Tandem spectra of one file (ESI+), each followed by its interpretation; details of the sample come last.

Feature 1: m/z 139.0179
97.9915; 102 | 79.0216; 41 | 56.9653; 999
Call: Reads as calcium adduct ion (CaC4H7N2O+). This scan alone may not settle the call. Observed at 8.1 min.

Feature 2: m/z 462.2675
462.2671; 519 = precursor | 337.2531; 528 = C24H33O+ (C2H7NO3S lost) | 319.2423; 385 = C24H31+ (C2H9NO4S lost) | 213.1639; 218 = C16H21+ | 208.0639; 335 = C7H14NO4S+ | 199.1486; 252 = C15H19+ | 161.1324; 304 = C12H17+ | 159.1169; 379 = C12H15+ | 133.1012; 168 = C10H13+ | 126.0220; 999 = C2H8NO3S+
Call: Ion formula probably C26H40NO4S+. Observed at 8.2 min.

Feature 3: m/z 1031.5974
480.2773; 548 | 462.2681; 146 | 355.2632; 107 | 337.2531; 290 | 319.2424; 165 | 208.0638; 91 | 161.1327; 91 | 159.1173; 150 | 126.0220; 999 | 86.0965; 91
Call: No confident formula. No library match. Observed at 8.2 min.

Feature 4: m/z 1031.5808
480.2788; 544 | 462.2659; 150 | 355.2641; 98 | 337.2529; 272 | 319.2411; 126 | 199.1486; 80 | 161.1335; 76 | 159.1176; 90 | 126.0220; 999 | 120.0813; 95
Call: No confident formula. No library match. Observed at 8.2 min.

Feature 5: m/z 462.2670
462.2684; 448 = precursor | 337.2532; 481 = C24H33O+ (C2H7NO3S lost) | 319.2423; 257 = C24H31+ (C2H9NO4S lost) | 213.1647; 225 = C16H21+ | 208.0640; 250 = C7H14NO4S+ | 199.1481; 211 = C15H19+ | 185.1322; 191 = C14H17+ | 161.1327; 289 = C12H17+ | 159.1172; 337 = C12H15+ | 126.0221; 999 = C2H8NO3S+
Call: Ion formula probably C26H40NO4S+. Observed at 8.2 min.

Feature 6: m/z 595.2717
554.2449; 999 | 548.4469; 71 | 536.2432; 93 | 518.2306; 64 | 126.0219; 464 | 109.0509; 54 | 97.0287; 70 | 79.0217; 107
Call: No confident formula. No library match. Observed at 8.3 min.

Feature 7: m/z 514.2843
496.2747; 110 = C26H42NO6S+ (H2O lost) | 478.2594; 132 | 460.2506; 119 = C26H38NO4S+ (3 H2O lost) | 353.2475; 202 = C24H33O2+ (C2H11NO5S lost) | 335.2372; 443 = C24H31O+ (C2H13NO6S lost) | 317.2273; 157 = C24H29+ (C2H15NO7S lost) | 253.1584; 80 = C18H21O+ | 235.1477; 93 = C18H19+ | 227.1432; 116 = C16H19O+ | 126.0221; 999 = C2H8NO3S+
Call: [M+H]+ of C26H43NO7S; best candidate, uncertain: 7-oxo-taurodeoxycholate, CC(CCC(=O)NCCS(=O)(=O)O)C1CCC2C3C(=O)CC4CC(O)CCC4(C)C3CC(O)C12C. Observed at 8.4 min.
Possible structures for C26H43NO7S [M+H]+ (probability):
- 7-oxo-taurodeoxycholate, CC(CCC(=O)NCCS(=O)(=O)O)C1CCC2C3C(=O)CC4CC(O)CCC4(C)C3CC(O)C12C, p=0.53
- something else, p=0.47

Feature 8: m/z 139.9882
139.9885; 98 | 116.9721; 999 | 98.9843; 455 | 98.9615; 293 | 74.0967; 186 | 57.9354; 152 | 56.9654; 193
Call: Likely inorganic or metal-containing ion. Observed at 8.7 min.

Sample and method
Organism: Mus musculus
Acquired on: Q Exactive
Preparation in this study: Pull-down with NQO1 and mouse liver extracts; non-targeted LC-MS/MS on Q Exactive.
Run details: material: liver extract
Title: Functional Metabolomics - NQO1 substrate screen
